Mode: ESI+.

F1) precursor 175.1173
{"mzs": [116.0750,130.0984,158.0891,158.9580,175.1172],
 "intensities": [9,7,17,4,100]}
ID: Tentative composition C6H15N4O2+. This scan alone may not settle the call. Retention time: 104 s.

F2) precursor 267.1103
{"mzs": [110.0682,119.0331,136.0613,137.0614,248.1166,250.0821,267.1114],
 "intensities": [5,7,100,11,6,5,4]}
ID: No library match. Tentative formulas, best first: C11H15N4O4+ 0.79; C14H16N2NaO2+ 0.14. The first would be C11H14N4O4 as [M+H]+. Assuming C11H15N4O4+: main product ions: 250.0821 C11H12N3O4+, 137.0614 C8H9O2+, 136.0613 C4H10NO4+, 119.0331 C4H7O4+. Retention time: 116 s.

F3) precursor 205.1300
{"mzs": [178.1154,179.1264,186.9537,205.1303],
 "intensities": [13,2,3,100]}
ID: Tentative composition C10H18N2NaO+. This scan alone may not settle the call. Retention time: 893 s.

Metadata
Species: Bjerkandera adusta
Medium: potato dextrose agar
Treatment: EGCG bioconversion by fungus
Title: 15 fungal isolates bioconversion EGCG
